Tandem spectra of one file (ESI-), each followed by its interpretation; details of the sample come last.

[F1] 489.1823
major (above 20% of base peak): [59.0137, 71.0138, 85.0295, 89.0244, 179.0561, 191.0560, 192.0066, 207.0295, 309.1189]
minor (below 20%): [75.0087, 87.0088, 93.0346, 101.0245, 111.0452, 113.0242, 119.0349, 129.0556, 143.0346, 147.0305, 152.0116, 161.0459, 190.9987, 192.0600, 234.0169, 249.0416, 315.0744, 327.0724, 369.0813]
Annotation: C18H33O15-; most likely C18H34O15 as [M-H]-. No structure assigned. Estimated probability 0.83. CE 27.5.
Ranked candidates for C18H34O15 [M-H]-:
14% alpha-Fucp-(1->2)-[alpha-Galp-(1->3)]-Gal-OH, CC1OC(OC(CO)C(OC2OC(CO)C(O)C(O)C2O)C(O)C(O)CO)C(O)C(O)C1O
13% alpha-Fucp-(1->3)-[beta-Galp-(1->4)]-Glc-ol, CC1OC(OC(C(O)CO)C(OC2OC(CO)C(O)C(O)C2O)C(O)CO)C(O)C(O)C1O
4% CC(OC1OC(CO)C(O)C(O)C1O)C(OC1OC(CO)C(O)C(O)C1O)C(O)C(O)CO
3% CC(O)C(OC1OC(COC2OC(CO)C(O)C(O)C2O)C(O)C(O)C1O)C(O)C(O)CO
66% other
Assigned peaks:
59.0137 C2H3O2-
71.0138 C3H3O2-
75.0087 C2H3O3-
85.0295 C4H5O2-
87.0088 C3H3O3-
89.0244 C3H5O3-
93.0346 C6H5O-
101.0245 C4H5O3-
113.0242 C5H5O3-
119.0349 C4H7O4-
129.0556 C6H9O3-
143.0346 C6H7O4-
147.0305 C5H7O5-
161.0459 C6H9O5-
179.0561 C6H11O6-
191.0560 C7H11O6-
207.0295 C10H7O5-
309.1189 C12H21O9- loss of C6H12O6

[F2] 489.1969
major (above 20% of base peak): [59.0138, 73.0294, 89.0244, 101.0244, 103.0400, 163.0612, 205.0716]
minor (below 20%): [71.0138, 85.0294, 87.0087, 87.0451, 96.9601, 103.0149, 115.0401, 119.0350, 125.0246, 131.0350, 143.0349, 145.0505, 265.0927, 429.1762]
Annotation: Tentatively 2-Phenylethyl D-rutinoside, CC1OC(OCC2OC(OCCc3ccccc3)C(O)C(O)C2O)C(O)C(O)C1O or a related isomer (C20H30O10, [M+CH3COO]-). Likely class: Organooxygen compounds. Estimated probability 0.66. CE 27.5.
Ranked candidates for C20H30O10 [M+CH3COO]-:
66% 2-Phenylethyl D-rutinoside, CC1OC(OCC2OC(OCCc3ccccc3)C(O)C(O)C2O)C(O)C(O)C1O
34% other
Assigned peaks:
59.0138 C2H3O2-
71.0138 C3H3O2-
73.0294 C3H5O2-
85.0294 C4H5O2-
87.0087 C3H3O3-
87.0451 C4H7O2-
89.0244 C3H5O3-
101.0244 C4H5O3-
103.0400 C4H7O3-
115.0401 C5H7O3-
119.0350 C4H7O4-
131.0350 C5H7O4-
143.0349 C6H7O4-
145.0505 C6H9O4-
163.0612 C6H11O5-
205.0716 C8H13O6-
265.0927 C10H17O8-
429.1762 C20H29O10- loss of C2H4O2

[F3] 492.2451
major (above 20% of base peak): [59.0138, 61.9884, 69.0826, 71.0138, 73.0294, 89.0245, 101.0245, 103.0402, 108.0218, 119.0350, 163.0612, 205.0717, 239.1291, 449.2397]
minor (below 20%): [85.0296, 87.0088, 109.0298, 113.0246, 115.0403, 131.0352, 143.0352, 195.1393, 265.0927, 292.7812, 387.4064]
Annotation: Mass differences fit HNCO to 449.2397. Low-mass fragments fit 163.0612 C6H11O5-, 143.0352 C6H7O4-, 131.0352 C5H7O4-, 119.0350 C4H7O4-, 115.0403 C5H7O3-, 113.0246 C5H5O3-, 109.0298 C6H5O2-, 103.0402 C4H7O3-, 101.0245 C4H5O3-, 89.0245 C3H5O3-, 87.0088 C3H3O3-, 85.0296 C4H5O2-, 73.0294 C3H5O2-, 71.0138 C3H3O2-, 59.0138 C2H3O2-. No formula scored well. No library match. CE 27.5.

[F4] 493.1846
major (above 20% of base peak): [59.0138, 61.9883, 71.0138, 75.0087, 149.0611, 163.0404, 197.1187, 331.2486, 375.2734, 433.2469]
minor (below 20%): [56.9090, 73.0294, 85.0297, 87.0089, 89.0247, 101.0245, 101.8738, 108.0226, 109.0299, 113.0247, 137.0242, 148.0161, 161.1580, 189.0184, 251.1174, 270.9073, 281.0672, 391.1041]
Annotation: Low-mass fragments fit 113.0247 C5H5O3-, 109.0299 C6H5O2-, 101.0245 C4H5O3-, 89.0247 C3H5O3-, 87.0089 C3H3O3-, 85.0297 C4H5O2-, 75.0087 C2H3O3-, 73.0294 C3H5O2-, 71.0138 C3H3O2-, 59.0138 C2H3O2-. No formula scored well. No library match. CE 27.5.

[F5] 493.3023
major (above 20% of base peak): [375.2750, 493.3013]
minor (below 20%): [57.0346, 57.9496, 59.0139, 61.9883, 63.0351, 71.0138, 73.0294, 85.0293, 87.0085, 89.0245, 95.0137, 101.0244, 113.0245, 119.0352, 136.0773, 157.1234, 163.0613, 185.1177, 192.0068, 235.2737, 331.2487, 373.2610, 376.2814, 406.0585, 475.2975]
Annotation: Ion formula probably C24H45O10-. Estimated probability 0.51. CE 27.5.
Assigned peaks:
57.0346 C3H5O-
59.0139 C2H3O2-
71.0138 C3H3O2-
73.0294 C3H5O2-
85.0293 C4H5O2-
89.0245 C3H5O3-
95.0137 C5H3O2-
101.0244 C4H5O3-
113.0245 C5H5O3-
119.0352 C4H7O4-
157.1234 C9H17O2-
331.2487 C18H35O5- loss of C6H10O5
375.2750 C20H39O6- loss of C4H6O4
493.3013 precursor

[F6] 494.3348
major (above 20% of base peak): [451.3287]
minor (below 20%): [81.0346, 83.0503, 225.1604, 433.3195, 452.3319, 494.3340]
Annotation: Mass differences fit HNCO to 451.3287. No formula scored well. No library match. CE 27.5.

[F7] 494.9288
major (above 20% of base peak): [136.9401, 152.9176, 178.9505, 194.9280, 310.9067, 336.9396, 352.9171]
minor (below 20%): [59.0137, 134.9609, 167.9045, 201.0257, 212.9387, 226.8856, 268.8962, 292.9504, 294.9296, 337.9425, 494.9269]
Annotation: Reads as inorganic or metal-containing ion. Estimated probability 0.80. CE 27.5.

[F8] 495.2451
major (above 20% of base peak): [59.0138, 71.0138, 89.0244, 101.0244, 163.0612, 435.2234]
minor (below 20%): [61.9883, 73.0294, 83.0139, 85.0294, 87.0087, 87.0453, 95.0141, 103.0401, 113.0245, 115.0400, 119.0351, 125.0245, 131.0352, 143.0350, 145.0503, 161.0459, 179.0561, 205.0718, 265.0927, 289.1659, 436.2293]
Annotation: C22H39O12-; most likely C20H36O10 as [M+CH3COO]-. No structure assigned. Estimated probability 0.79. CE 27.5.
Ranked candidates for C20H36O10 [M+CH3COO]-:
24% C=CC(CCCCC)OC1OC(COC2OC(C)C(O)C(O)C2O)C(O)C(O)C1O
76% other
Assigned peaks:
59.0138 C2H3O2-
71.0138 C3H3O2-
73.0294 C3H5O2-
83.0139 C4H3O2-
85.0294 C4H5O2-
87.0087 C3H3O3-
89.0244 C3H5O3-
101.0244 C4H5O3-
103.0401 C4H7O3-
113.0245 C5H5O3-
115.0400 C5H7O3-
119.0351 C4H7O4-
125.0245 C6H5O3-
131.0352 C5H7O4-
143.0350 C6H7O4-
145.0503 C6H9O4-
163.0612 C6H11O5-
179.0561 C6H11O6-
205.0718 C8H13O6-
289.1659 C14H25O6-
435.2234 C20H35O10- loss of C2H4O2

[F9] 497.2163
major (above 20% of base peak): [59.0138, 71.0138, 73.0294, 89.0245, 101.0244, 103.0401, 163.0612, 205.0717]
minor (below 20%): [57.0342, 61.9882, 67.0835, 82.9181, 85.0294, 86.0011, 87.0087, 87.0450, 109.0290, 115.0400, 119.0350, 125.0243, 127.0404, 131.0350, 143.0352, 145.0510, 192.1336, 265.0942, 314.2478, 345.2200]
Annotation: Low-mass fragments fit 163.0612 C6H11O5-, 145.0510 C6H9O4-, 143.0352 C6H7O4-, 131.0350 C5H7O4-, 125.0243 C6H5O3-, 119.0350 C4H7O4-, 115.0400 C5H7O3-, 103.0401 C4H7O3-, 101.0244 C4H5O3-, 89.0245 C3H5O3-, 87.0450 C4H7O2-, 87.0087 C3H3O3-, 85.0294 C4H5O2-, 73.0294 C3H5O2-, 71.0138 C3H3O2-, 59.0138 C2H3O2-. Ranked ion formulas (unconfirmed): C28H33O8- (score 0.21, explains 96%). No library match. CE 27.5.

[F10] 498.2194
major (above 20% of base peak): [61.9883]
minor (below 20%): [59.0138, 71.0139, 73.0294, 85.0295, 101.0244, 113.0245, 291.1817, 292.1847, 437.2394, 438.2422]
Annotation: Low-mass fragments fit 101.0244 C4H5O3-, 71.0139 C3H3O2-, 59.0138 C2H3O2-. Ranked ion formulas (unconfirmed): C24H38NO6P2- (score 0.12, explains 87%). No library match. CE 27.5.

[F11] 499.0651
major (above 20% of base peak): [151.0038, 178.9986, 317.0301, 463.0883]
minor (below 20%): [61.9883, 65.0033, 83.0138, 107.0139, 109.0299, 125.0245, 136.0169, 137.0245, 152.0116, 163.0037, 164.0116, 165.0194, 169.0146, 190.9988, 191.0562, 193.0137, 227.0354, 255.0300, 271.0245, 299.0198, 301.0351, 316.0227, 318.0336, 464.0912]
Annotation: [M+Cl]- of C21H20O12; probably Myricitrin, CC1OC(Oc2c(-c3cc(O)c(O)c(O)c3)oc3cc(O)cc(O)c3c2=O)C(O)C(O)C1O or a near isomer. Likely class: Flavonoids. Estimated probability 0.87. CE 27.5.
Ranked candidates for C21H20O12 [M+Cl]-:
17% Myricitrin, CC1OC(Oc2c(-c3cc(O)c(O)c(O)c3)oc3cc(O)cc(O)c3c2=O)C(O)C(O)C1O
83% other
Assigned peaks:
65.0033 C4HO-
109.0299 C6H5O2-
125.0245 C6H5O3-
137.0245 C7H5O3-
165.0194 C8H5O4-
193.0137 C9H5O5-
301.0351 C15H9O7- loss of C6H11ClO5
316.0227 C15H8O8-•
317.0301 C15H9O8- loss of C6H11ClO4
463.0883 C21H19O12- loss of HCl

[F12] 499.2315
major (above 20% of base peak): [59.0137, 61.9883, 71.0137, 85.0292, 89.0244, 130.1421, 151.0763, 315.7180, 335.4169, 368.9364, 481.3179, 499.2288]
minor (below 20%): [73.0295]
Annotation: Low-mass fragments fit 89.0244 C3H5O3-, 85.0292 C4H5O2-, 73.0295 C3H5O2-, 71.0137 C3H3O2-, 59.0137 C2H3O2-. Ranked ion formulas (unconfirmed): C23H35N2O10- (score 0.09, explains 65%). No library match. CE 27.5.

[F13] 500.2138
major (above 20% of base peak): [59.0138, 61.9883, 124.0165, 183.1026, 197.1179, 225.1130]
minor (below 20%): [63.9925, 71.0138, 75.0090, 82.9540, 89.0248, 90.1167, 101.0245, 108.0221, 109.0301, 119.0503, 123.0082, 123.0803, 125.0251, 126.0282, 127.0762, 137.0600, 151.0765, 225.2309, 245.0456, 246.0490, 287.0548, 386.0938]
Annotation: Low-mass fragments fit 127.0762 C7H11O2-, 109.0301 C6H5O2-, 101.0245 C4H5O3-, 89.0248 C3H5O3-, 75.0090 C2H3O3-, 71.0138 C3H3O2-, 59.0138 C2H3O2-. No formula scored well. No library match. CE 27.5.

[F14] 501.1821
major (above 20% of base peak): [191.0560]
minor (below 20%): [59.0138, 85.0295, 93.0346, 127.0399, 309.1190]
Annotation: Ion formula probably C19H33O15-. Estimated probability 0.53. CE 27.5.
Assigned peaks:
85.0295 C4H5O2-
191.0560 C7H11O6-

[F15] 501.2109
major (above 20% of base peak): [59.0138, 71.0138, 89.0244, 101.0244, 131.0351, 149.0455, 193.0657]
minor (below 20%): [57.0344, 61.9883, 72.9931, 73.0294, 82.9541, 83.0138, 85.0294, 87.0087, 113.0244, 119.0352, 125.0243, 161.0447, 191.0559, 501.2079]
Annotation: Ranked ion formulas (unconfirmed): C20H38O12P- (score 0.69, explains 93%). If C20H38O12P-: fragments: 193.0657 C14H9O-, 191.0559 C7H11O6-, 149.0455 C5H9O5-, 131.0351 C5H7O4-, 119.0352 C4H7O4-, 113.0244 C5H5O3-, 101.0244 C4H5O3-, 89.0244 C3H5O3-, 85.0294 C4H5O2-, 83.0138 C4H3O2-, 73.0294 C3H5O2-, 71.0138 C3H3O2-, 59.0138 C2H3O2-. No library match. CE 27.5.

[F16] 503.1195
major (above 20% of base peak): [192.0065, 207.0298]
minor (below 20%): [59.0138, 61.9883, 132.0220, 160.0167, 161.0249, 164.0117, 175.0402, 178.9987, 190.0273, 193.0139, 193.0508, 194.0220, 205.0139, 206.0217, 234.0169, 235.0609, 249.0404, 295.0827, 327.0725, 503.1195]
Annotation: Tentatively COc1cc(C=CC(=O)OCC2OC3c4c(cc(O)c(OC)c4O)C(=O)OC3C(O)C2O)ccc1O (C24H24O12, [M-H]-). Estimated probability 0.65. CE 27.5.
Ranked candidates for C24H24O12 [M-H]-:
65% COc1cc(C=CC(=O)OCC2OC3c4c(cc(O)c(OC)c4O)C(=O)OC3C(O)C2O)ccc1O
35% other
Assigned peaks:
175.0402 C10H7O3-
193.0139 C9H5O5-
207.0298 C10H7O5-
249.0404 C12H9O6-
295.0827 C14H15O7-
503.1195 precursor

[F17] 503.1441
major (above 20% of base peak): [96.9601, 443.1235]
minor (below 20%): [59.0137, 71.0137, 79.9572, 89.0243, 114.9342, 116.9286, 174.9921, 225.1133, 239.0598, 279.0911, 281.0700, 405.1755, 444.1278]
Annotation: Mass differences fit C2H4O2 to 443.1235. Low-mass fragments fit 59.0137 C2H3O2-. Ranked ion formulas (unconfirmed): C18H31O14S- (score 0.18, explains 86%). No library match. CE 27.5.

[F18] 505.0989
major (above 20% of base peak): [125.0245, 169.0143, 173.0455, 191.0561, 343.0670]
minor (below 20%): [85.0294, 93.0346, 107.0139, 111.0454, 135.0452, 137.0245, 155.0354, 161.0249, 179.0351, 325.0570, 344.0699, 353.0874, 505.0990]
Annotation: Tentatively 4-Galloylchlorogenic acid, O=C(C=Cc1ccc(O)c(O)c1)OC1CC(O)(C(=O)O)CC(O)C1OC(=O)c1cc(O)c(O)c(O)c1 or a related isomer (C23H22O13, [M-H]-). Likely class: Organooxygen compounds. Estimated probability 0.52. CE 27.5.
Ranked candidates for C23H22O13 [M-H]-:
39% 4-Galloylchlorogenic acid, O=C(C=Cc1ccc(O)c(O)c1)OC1CC(O)(C(=O)O)CC(O)C1OC(=O)c1cc(O)c(O)c(O)c1
6% O=C(C=Cc1ccc(O)c(O)c1)OC1CCC(O)(C(=O)O)C(O)C1OC(=O)c1cc(O)c(O)c(O)c1
55% other
Assigned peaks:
85.0294 C4H5O2-
93.0346 C6H5O-
125.0245 C6H5O3-
169.0143 C7H5O5-
173.0455 C7H9O5-
191.0561 C7H11O6-
325.0570 C14H13O9- loss of C9H8O4
343.0670 C14H15O10- loss of C9H6O3
353.0874 C16H17O9- loss of C7H4O4
505.0990 precursor

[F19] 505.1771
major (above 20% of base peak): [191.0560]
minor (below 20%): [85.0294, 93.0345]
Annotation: Ion formula probably C18H33O16-. Estimated probability 0.83. CE 27.5.
Assigned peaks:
85.0294 C4H5O2-
191.0560 C7H11O6-

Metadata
Source given for the study: Bergenia purpurascens
Mass spectrometer: Q Exactive
Title: Reference metabolome of Bergenia purpurascens, several tissues, redundant spectra removed
